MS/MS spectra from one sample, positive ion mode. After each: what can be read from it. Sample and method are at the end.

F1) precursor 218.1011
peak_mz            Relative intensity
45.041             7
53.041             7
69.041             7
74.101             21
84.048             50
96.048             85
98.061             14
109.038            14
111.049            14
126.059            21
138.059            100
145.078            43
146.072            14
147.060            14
Best ion formula, uncertain: C9H16NO5+. Much of the strong signal is not assigned to this ion. RT 157 s.

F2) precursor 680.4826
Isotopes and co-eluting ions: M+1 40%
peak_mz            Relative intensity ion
85.030             7                  C4H5O2+
125.002            4
184.075            100                C5H15NO4P+
476.367            44
663.450            4
Best ion formula, uncertain: C35H71NO9P+. Confidence 0.58. RT 151 s.

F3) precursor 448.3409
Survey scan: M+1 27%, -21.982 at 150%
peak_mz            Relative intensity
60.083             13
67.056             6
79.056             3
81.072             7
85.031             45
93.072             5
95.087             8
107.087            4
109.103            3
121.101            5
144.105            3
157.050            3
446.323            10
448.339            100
Composition C25H47NNaO4+; not identified further. This ion alone may not settle the call. RT 152 s.

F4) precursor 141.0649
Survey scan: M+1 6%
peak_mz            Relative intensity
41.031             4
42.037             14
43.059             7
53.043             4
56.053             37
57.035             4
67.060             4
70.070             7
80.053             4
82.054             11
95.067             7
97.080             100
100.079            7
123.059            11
Likely formula C6H8N2O2 ([M+H]+, ion C6H9N2O2+). Much of the strong signal is not assigned to this ion. RT 151 s.

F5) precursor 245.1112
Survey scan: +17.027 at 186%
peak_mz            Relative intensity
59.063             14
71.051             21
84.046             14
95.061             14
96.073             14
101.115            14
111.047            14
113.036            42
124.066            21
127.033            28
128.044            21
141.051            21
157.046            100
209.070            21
Fragments with one fitting formula: 71.051 C4H7O+. No formula scored well. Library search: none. RT 151 s.

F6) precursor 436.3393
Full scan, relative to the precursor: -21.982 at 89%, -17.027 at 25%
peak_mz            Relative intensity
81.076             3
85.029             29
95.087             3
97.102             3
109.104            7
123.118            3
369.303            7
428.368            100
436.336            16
Composition C24H47NNaO4+; not identified further. This ion alone may not settle the call. Much of the strong signal is not assigned to this ion. RT 151 s.

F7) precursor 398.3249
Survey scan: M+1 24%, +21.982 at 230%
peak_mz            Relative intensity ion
60.082             12                 C3H10N+
85.030             100                C4H5O2+
144.103            4
339.249            6
398.321            33
Best ion formula, uncertain: C23H44NO4+. Confidence 0.80. RT 156 s.

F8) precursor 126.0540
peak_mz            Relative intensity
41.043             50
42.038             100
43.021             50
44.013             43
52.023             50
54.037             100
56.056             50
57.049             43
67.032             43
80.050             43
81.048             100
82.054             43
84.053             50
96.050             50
Composition C6H8NO2+; not identified further. May be an in-source fragment. Much of the strong signal is not assigned to this ion. RT 158 s.

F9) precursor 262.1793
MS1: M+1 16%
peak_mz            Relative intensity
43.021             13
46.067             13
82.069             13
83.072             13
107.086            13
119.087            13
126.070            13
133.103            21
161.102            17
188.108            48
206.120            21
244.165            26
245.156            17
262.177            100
Losses from the precursor: NH3 to 245.156, C4H8 to 206.120. Fragments with one fitting formula: 119.087 C9H11+, 107.086 C8H11+, 46.067 C2H8N+. No formula scored well. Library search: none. RT 158 s.

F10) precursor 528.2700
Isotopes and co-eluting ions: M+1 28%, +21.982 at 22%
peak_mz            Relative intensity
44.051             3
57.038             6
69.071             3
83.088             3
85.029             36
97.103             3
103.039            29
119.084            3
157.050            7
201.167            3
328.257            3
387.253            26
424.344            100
Losses from the precursor: C2H8NO4P to 387.253. Fragments with one fitting formula: 103.039 C4H7O3+. No formula scored well. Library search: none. RT 154 s.

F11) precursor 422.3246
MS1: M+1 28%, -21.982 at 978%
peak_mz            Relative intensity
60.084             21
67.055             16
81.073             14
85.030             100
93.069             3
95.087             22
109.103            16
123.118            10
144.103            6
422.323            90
Fragments with one fitting formula: 123.118 C9H15+, 109.103 C8H13+, 95.087 C7H11+, 85.030 C4H5O2+, 67.055 C5H7+. No formula scored well. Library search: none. RT 154 s.

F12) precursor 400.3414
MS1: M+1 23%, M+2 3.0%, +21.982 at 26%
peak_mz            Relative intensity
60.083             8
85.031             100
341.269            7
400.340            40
Best ion formula, uncertain: C23H46NO4+. This spectrum alone may not be enough to confirm it. Much of the strong signal is not assigned to this ion. RT 157 s.

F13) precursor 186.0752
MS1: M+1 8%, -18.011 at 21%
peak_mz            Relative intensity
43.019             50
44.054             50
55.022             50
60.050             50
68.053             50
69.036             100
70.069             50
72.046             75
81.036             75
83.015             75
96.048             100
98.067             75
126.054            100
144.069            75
Composition C8H12NO4+; not identified further. May be an in-source fragment. Much of the strong signal is not assigned to this ion. RT 158 s.

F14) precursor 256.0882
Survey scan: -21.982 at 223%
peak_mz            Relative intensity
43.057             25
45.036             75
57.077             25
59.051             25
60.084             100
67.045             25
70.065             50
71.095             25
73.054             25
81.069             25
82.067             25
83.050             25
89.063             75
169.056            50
Fragments with one fitting formula: 82.067 C5H8N+, 70.065 C4H8N+, 59.051 C3H7O+. Often a marker: 70.065 (proline immonium); isomers are possible. No formula scored well. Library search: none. RT 156 s.

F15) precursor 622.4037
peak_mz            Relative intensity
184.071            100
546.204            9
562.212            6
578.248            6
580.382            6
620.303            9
Best ion formula, uncertain: C31H61NO9P+. The spectrum may be mixed. RT 157 s.

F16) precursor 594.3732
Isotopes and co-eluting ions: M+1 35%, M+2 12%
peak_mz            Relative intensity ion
179.984            4
184.073            100                C5H15NO4P+
417.301            8                  C26H41O4+
558.236            4
Likely the lipid PC 21:1;O (C29H56NO9P, [M+H]+). Confidence 0.75. RT 152 s.

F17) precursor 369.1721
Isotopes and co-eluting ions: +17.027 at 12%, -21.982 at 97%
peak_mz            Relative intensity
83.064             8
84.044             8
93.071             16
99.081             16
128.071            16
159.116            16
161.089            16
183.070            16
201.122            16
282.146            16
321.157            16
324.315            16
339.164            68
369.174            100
Losses from the precursor: CH2O to 339.164. Fragments with one fitting formula: 93.071 C7H9+. No formula scored well. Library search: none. RT 156 s.

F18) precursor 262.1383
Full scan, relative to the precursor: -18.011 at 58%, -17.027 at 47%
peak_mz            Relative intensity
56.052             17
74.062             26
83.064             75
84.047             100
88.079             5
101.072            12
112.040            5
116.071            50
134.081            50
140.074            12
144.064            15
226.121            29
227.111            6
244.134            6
Losses from the precursor: 2 H2O to 226.121. Fragments with one fitting formula: 134.081 C5H12NO3+, 116.071 C5H10NO2+, 101.072 C4H9N2O+. No formula scored well. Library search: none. RT 151 s.

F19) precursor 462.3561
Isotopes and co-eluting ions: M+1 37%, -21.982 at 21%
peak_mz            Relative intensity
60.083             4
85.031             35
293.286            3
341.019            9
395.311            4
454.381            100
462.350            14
Best ion formula, uncertain: C28H48NO4+. This scan alone may not settle the call. Much of the strong signal is not assigned to this ion. RT 149 s.

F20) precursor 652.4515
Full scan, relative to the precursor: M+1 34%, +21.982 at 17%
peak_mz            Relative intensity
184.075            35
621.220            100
Best ion formula, uncertain: C33H67NO9P+. Much of the strong signal is not assigned to this ion. RT 155 s.

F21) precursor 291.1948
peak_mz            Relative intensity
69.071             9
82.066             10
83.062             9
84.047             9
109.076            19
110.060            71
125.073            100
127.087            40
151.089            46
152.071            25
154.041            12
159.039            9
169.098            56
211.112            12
Fragments with one fitting formula: 83.062 C4H7N2+, 69.071 C5H9+. No formula scored well. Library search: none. RT 157 s.

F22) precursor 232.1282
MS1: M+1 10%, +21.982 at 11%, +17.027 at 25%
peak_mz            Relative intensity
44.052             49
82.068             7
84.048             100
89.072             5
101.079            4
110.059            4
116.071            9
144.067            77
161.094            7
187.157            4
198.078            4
Likely formula C9H17N3O4 ([M+H]+, ion C9H18N3O4+). Much of the strong signal is not assigned to this ion. RT 149 s.

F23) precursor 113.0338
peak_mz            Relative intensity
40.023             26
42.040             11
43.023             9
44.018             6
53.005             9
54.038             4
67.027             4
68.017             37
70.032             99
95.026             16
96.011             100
Best ion formula, uncertain: C4H5N2O2+. This spectrum alone may not be enough to confirm it. Much of the strong signal is not assigned to this ion. RT 154 s.

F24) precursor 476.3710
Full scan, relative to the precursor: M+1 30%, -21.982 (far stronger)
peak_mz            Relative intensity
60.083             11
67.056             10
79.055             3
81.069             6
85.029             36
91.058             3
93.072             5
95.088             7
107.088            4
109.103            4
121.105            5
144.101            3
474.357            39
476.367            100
Fragments with one fitting formula: 109.103 C8H13+, 107.088 C8H11+, 93.072 C7H9+, 79.055 C6H7+. No formula scored well. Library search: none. RT 149 s.

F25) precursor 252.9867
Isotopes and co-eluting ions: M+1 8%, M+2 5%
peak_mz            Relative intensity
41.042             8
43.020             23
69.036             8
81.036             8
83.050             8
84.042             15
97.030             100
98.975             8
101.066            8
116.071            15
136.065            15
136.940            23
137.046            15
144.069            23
No formula scored well. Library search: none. RT 149 s.

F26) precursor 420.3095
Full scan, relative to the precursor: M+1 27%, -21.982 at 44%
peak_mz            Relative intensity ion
60.082             22                 C3H10N+
67.058             11
79.055             8                  C6H7+
81.072             13                 C6H9+
85.030             100                C4H5O2+
93.071             9                  C7H9+
95.088             15
107.085            9
109.101            5                  C8H13+
121.104            9
135.116            8
144.103            7                  C7H14NO2+
149.131            5
420.310            88                 precursor
Tentatively the lipid CAR 16:1 (C23H43NO4, [M+Na]+). This ion alone may not settle the call. Confidence 0.65. RT 156 s.

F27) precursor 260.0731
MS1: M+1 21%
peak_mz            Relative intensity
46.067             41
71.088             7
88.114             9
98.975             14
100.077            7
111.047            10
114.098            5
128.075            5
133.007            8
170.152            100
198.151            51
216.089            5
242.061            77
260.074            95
Fragments with one fitting formula: 71.088 C5H11+, 46.067 C2H8N+. No formula scored well. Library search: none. RT 150 s.

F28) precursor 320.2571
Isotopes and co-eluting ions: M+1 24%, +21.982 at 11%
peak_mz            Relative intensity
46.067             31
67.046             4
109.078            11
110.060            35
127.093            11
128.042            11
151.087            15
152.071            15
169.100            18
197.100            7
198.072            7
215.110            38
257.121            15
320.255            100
Fragments with one fitting formula: 109.078 C6H9N2+, 46.067 C2H8N+. No formula scored well. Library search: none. RT 152 s.

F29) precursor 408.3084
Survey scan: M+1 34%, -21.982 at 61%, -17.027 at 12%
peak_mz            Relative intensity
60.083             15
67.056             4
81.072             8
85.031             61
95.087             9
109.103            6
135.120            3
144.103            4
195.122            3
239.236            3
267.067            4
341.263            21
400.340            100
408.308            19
Best ion formula, uncertain: C24H42NO4+. Much of the strong signal is not assigned to this ion. RT 154 s.

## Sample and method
Species: Haliotis discus hannai
Acquired on: ABI Sciex 5600 TripleTOF
Sample metadata: treatment: 31 °C acute heat for 3 hours; material: hepatopancreas; acclimation: 30 °C for 62 days; method: positive ion mode, HILIC; heat exposure: group H exposure to 31°C for 3hours; chromatography: HILIC; Acquity UPLC BEH Amide (100 x 2.1mm, 1.7µm)
Data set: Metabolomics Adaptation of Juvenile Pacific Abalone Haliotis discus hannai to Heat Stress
